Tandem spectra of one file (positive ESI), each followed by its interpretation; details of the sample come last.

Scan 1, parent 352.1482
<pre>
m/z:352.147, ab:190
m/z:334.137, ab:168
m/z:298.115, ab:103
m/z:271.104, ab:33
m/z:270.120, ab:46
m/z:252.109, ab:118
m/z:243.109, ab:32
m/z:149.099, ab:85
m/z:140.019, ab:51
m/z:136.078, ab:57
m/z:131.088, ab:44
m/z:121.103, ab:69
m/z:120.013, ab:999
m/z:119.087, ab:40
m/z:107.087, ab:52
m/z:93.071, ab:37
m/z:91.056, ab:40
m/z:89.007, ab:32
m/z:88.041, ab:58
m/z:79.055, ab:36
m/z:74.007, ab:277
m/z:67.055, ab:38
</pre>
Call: Ion formula probably C17H20F2N3O3+. A better scan would help confirm this. Estimated probability 0.69. tR 229 s.
Peak formulas, by exact mass: m/z 107.087 C5H12FO+; m/z 121.103 C6H14FO+; m/z 298.115 C17H14F2N3+; m/z 334.137 C17H18F2N3O2+; m/z 352.147 C17H20F2N3O3+ (precursor)

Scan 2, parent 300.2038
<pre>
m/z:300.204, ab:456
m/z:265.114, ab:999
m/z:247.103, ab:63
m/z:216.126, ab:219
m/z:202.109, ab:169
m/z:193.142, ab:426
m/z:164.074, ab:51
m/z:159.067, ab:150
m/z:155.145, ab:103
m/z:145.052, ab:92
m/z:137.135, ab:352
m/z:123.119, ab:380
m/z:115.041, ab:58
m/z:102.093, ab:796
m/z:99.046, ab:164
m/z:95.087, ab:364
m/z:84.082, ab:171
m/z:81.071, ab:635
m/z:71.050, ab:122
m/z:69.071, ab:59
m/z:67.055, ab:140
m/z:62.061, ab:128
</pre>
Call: Ion formula probably C12H30NO7+. The call may need more than this one scan. Some main peaks are unassigned, so the spectrum may be mixed. tR 229 s.

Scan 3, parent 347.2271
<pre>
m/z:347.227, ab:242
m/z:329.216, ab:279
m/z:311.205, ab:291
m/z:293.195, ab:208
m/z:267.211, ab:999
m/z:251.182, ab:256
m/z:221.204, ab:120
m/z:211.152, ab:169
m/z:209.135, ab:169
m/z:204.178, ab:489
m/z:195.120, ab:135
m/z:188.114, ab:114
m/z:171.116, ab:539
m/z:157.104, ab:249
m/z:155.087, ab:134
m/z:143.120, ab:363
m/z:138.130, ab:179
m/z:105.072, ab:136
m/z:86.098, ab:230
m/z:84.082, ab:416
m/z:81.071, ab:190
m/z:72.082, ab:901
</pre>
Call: Losses from the precursor: H2O to 329.216, 2 H2O to 311.205, 3 H2O to 293.195. No formula scored well. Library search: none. tR 230 s.

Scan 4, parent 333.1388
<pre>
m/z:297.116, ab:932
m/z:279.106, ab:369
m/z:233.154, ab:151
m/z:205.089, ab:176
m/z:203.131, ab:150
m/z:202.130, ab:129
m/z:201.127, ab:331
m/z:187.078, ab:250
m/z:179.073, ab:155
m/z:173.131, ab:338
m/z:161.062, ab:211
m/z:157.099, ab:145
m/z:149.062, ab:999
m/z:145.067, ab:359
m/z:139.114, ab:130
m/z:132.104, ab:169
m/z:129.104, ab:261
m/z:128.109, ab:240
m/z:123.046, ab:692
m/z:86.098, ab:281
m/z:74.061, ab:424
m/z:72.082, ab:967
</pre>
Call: Losses from the precursor: 2 H2O to 297.116, 3 H2O to 279.106. No formula scored well. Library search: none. tR 230 s.

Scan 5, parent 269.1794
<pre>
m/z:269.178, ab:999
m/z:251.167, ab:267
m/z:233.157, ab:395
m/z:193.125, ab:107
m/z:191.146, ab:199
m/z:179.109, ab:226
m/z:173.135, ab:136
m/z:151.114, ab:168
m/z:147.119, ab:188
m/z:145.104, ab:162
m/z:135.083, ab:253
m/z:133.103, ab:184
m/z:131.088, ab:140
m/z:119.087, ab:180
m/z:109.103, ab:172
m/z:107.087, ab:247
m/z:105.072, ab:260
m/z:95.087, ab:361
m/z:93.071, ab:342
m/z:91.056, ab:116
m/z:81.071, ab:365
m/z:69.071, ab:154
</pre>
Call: Losses from the precursor: 2 H2O to 233.157. No formula scored well. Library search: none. tR 234 s.

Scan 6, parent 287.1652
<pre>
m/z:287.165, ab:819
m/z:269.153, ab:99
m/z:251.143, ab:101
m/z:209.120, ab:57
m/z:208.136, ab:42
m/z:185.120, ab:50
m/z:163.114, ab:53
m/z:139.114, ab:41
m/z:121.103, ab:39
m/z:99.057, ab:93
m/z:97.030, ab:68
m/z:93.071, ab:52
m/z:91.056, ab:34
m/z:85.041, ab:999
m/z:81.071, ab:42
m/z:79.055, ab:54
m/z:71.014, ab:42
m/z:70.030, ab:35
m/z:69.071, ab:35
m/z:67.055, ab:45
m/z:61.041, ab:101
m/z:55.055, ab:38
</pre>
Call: Ion formula probably C18H23O3+. The call may need more than this one scan. Some main peaks are unassigned, so the spectrum may be mixed. tR 235 s.

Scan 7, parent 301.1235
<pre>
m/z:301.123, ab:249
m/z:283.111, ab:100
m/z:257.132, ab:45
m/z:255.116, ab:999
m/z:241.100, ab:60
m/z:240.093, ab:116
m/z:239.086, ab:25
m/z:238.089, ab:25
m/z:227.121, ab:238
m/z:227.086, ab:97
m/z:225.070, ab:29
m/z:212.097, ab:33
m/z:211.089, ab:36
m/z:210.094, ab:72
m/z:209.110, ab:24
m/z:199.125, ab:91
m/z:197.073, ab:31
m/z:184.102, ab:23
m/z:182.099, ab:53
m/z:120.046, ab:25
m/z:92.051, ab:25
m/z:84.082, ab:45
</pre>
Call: Formula candidates: C13H21N2O4S+, score 0.17. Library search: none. tR 240 s.

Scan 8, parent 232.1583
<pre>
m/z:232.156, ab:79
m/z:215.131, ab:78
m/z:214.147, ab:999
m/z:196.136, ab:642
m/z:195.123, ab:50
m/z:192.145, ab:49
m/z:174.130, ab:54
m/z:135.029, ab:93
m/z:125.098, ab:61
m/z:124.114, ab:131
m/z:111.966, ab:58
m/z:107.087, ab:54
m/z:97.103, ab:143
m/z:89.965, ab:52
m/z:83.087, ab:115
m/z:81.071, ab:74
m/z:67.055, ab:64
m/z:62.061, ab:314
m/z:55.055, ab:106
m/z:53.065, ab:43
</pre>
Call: Losses from the precursor: H2O to 214.147. Small ions: 67.055 C5H7+. No formula scored well. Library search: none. tR 240 s.

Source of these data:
Organism: Mus musculus
Acquired on: Q Exactive
Study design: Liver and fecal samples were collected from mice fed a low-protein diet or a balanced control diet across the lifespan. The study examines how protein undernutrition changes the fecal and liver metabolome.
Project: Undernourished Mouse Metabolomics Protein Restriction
